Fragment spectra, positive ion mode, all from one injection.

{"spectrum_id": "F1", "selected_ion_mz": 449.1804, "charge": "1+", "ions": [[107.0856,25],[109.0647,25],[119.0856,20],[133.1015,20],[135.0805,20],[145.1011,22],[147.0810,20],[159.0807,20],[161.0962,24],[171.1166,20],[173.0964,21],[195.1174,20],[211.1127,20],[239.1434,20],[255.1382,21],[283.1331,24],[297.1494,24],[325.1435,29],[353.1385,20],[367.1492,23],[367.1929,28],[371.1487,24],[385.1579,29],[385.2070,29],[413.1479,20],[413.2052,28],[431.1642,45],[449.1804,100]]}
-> Best ion formula, uncertain: C23H29O9+. It comes off at 381 s.
Annotated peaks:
107.0856 = C8H11+
109.0647 = C7H9O+
119.0856 = C9H11+
133.1015 = C10H13+
135.0805 = C9H11O+
145.1011 = C11H13+
147.0810 = C10H11O+
159.0807 = C11H11O+
161.0962 = C11H13O+
171.1166 = C13H15+
173.0964 = C12H13O+
195.1174 = C15H15+
211.1127 = C15H15O+
239.1434 = C17H19O+
255.1382 = C17H19O2+
283.1331 = C18H19O3+
297.1494 = C19H21O3+
325.1435 = C20H21O4+
353.1385 = C21H21O5+
371.1487 = C21H23O6+
449.1804 = C23H29O9+ precursor

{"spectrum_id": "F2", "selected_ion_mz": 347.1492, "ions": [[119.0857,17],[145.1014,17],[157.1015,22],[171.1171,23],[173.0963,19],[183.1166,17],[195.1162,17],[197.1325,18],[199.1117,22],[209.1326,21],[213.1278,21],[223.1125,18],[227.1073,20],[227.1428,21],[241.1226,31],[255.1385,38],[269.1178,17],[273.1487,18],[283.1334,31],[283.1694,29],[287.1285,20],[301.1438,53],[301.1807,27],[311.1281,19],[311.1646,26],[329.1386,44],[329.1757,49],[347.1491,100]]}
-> C19H23O6+; most likely C19H22O6 as [M+H]+. No structure assigned. It comes off at 376 s.
Annotated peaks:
119.0857 = C9H11+
145.1014 = C11H13+
157.1015 = C12H13+
171.1171 = C13H15+
173.0963 = C12H13O+
183.1166 = C14H15+
195.1162 = C15H15+
197.1325 = C15H17+
199.1117 = C14H15O+
209.1326 = C16H17+
213.1278 = C15H17O+
223.1125 = C16H15O+
227.1073 = C15H15O2+
227.1428 = C16H19O+
241.1226 = C16H17O2+
255.1385 = C17H19O2+
269.1178 = C17H17O3+
273.1487 = C17H21O3+
283.1334 = C18H19O3+
287.1285 = C17H19O4+
301.1438 = C18H21O4+
311.1281 = C19H19O4+
329.1386 = C19H21O5+
347.1491 = C19H23O6+ precursor
Structure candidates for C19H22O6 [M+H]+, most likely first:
0.17 Gibberellic acid, C=C1CC23CC1(O)CCC2C12C=CC(O)C(C)(C(=O)O1)C2C3C(=O)O
0.06 Ponalactone A, CC(C)C1OC(=O)C=C2C1=CC1OC(=O)C3(C)C(O)C4OC4C2(C)C13
0.77 none of these

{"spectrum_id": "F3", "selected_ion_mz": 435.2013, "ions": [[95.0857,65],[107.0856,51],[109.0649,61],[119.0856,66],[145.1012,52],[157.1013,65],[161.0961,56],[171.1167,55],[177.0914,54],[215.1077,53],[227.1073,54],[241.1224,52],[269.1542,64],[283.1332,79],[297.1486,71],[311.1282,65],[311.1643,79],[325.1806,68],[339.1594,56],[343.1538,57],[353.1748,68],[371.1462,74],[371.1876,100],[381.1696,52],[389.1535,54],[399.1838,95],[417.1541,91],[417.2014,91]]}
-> Best ion formula, uncertain: C23H31O8+. It comes off at 375 s.
Annotated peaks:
95.0857 = C7H11+
107.0856 = C8H11+
109.0649 = C7H9O+
119.0856 = C9H11+
145.1012 = C11H13+
157.1013 = C12H13+
161.0961 = C11H13O+
171.1167 = C13H15+
177.0914 = C11H13O2+
215.1077 = C14H15O2+
227.1073 = C15H15O2+
241.1224 = C16H17O2+
269.1542 = C18H21O2+
283.1332 = C18H19O3+
297.1486 = C19H21O3+
311.1643 = C20H23O3+
325.1806 = C21H25O3+
339.1594 = C21H23O4+
343.1538 = C20H23O5+
353.1748 = C22H25O4+
381.1696 = C23H25O5+

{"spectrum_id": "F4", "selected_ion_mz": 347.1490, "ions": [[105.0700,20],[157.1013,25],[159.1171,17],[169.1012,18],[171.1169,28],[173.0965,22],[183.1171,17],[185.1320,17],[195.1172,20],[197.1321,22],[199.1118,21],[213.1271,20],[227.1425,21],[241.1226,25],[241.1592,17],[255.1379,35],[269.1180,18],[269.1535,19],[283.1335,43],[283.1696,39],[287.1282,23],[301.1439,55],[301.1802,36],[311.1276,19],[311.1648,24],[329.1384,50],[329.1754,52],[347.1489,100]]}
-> C19H23O6+; most likely C19H22O6 as [M+H]+. No structure assigned. It comes off at 383 s.
Annotated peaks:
105.0700 = C8H9+
157.1013 = C12H13+
159.1171 = C12H15+
169.1012 = C13H13+
171.1169 = C13H15+
173.0965 = C12H13O+
183.1171 = C14H15+
185.1320 = C14H17+
195.1172 = C15H15+
197.1321 = C15H17+
199.1118 = C14H15O+
213.1271 = C15H17O+
227.1425 = C16H19O+
241.1226 = C16H17O2+
241.1592 = C17H21O+
255.1379 = C17H19O2+
269.1180 = C17H17O3+
269.1535 = C18H21O2+
283.1335 = C18H19O3+
287.1282 = C17H19O4+
301.1439 = C18H21O4+
311.1276 = C19H19O4+
329.1384 = C19H21O5+
347.1489 = C19H23O6+ precursor
Structure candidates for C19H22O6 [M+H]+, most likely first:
0.17 Gibberellic acid, C=C1CC23CC1(O)CCC2C12C=CC(O)C(C)(C(=O)O1)C2C3C(=O)O
0.06 Ponalactone A, CC(C)C1OC(=O)C=C2C1=CC1OC(=O)C3(C)C(O)C4OC4C2(C)C13
0.77 none of these

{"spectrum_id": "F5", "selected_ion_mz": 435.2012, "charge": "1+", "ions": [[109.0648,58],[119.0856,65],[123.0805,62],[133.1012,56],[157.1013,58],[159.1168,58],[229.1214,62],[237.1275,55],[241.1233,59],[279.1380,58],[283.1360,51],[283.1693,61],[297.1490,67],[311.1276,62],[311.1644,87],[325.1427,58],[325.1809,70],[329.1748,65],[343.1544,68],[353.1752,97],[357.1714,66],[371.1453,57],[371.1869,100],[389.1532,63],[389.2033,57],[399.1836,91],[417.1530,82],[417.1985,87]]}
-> Best ion formula, uncertain: C23H31O8+. It comes off at 382 s.
Annotated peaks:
109.0648 = C7H9O+
119.0856 = C9H11+
123.0805 = C8H11O+
133.1012 = C10H13+
157.1013 = C12H13+
159.1168 = C12H15+
237.1275 = C17H17O+
241.1233 = C16H17O2+
283.1693 = C19H23O2+
297.1490 = C19H21O3+
311.1644 = C20H23O3+
325.1427 = C20H21O4+
325.1809 = C21H25O3+
329.1748 = C20H25O4+
343.1544 = C20H23O5+
353.1752 = C22H25O4+

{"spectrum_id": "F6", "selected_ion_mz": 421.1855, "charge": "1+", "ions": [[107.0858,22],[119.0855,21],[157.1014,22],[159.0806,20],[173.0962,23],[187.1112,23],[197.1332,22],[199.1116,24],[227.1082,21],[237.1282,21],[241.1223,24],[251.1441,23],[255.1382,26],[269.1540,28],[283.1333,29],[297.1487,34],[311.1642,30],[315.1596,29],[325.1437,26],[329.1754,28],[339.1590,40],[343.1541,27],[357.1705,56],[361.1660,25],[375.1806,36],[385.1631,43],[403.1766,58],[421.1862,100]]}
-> C22H29O8+; most likely C22H28O8 as [M+H]+. No structure assigned. It comes off at 377 s.
Annotated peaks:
107.0858 = C8H11+
119.0855 = C9H11+
157.1014 = C12H13+
159.0806 = C11H11O+
173.0962 = C12H13O+
187.1112 = C13H15O+
197.1332 = C15H17+
199.1116 = C14H15O+
237.1282 = C17H17O+
241.1223 = C16H17O2+
251.1441 = C18H19O+
255.1382 = C17H19O2+
269.1540 = C18H21O2+
283.1333 = C18H19O3+
297.1487 = C19H21O3+
311.1642 = C20H23O3+
315.1596 = C19H23O4+
325.1437 = C20H21O4+
329.1754 = C20H25O4+
339.1590 = C21H23O4+
343.1541 = C20H23O5+
357.1705 = C21H25O5+
361.1660 = C20H25O6+
375.1806 = C21H27O6+
403.1766 = C22H27O7+
421.1862 = C22H29O8+ precursor
Structure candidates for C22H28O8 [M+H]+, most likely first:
0.10 CC1CC12C(=O)C1=C(C(=O)C2O)C2(C)CCCC(C)(CC(=O)O)C2C(O)C1OC=O
0.90 none of these

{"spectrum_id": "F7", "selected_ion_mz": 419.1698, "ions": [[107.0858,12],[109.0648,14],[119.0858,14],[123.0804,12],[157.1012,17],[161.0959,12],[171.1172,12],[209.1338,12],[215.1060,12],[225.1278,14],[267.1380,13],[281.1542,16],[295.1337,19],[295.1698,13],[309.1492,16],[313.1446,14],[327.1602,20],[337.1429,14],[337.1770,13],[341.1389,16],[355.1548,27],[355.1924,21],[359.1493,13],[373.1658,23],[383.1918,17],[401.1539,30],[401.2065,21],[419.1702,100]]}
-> Best ion formula, uncertain: C22H27O8+. It comes off at 379 s.
Annotated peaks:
107.0858 = C8H11+
109.0648 = C7H9O+
119.0858 = C9H11+
123.0804 = C8H11O+
157.1012 = C12H13+
161.0959 = C11H13O+
171.1172 = C13H15+
215.1060 = C14H15O2+
225.1278 = C16H17O+
267.1380 = C18H19O2+
281.1542 = C19H21O2+
295.1337 = C19H19O3+
295.1698 = C20H23O2+
309.1492 = C20H21O3+
313.1446 = C19H21O4+
327.1602 = C20H23O4+
337.1429 = C21H21O4+
341.1389 = C20H21O5+
355.1548 = C21H23O5+
359.1493 = C20H23O6+
373.1658 = C21H25O6+
419.1702 = C22H27O8+ precursor

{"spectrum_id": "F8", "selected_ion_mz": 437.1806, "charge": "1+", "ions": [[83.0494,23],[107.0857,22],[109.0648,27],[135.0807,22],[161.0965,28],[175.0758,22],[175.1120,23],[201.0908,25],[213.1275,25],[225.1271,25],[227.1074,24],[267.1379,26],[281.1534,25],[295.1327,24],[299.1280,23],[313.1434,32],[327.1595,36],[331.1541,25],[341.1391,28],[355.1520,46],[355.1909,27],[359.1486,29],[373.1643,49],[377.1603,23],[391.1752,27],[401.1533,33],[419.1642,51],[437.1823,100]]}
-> C22H29O9+; most likely C22H28O9 as [M+H]+. No structure assigned. Class: Prenol lipids. It comes off at 375 s.
Annotated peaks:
83.0494 = C5H7O+
107.0857 = C8H11+
109.0648 = C7H9O+
135.0807 = C9H11O+
161.0965 = C11H13O+
175.0758 = C11H11O2+
175.1120 = C12H15O+
201.0908 = C13H13O2+
213.1275 = C15H17O+
225.1271 = C16H17O+
227.1074 = C15H15O2+
267.1379 = C18H19O2+
281.1534 = C19H21O2+
295.1327 = C19H19O3+
299.1280 = C18H19O4+
313.1434 = C19H21O4+
327.1595 = C20H23O4+
331.1541 = C19H23O5+
341.1391 = C20H21O5+
359.1486 = C20H23O6+
373.1643 = C21H25O6+
377.1603 = C20H25O7+
391.1752 = C21H27O7+
437.1823 = C22H29O9+ precursor

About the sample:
Source given for the study: environmental samples
Instrument: Q Exactive
Preparation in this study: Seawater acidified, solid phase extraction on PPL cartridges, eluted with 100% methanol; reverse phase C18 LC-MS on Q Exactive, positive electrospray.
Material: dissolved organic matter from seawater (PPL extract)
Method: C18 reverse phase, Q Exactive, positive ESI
Extract: solid phase extraction (PPL), methanol
Title: Lab ETNP 2017 and 2018
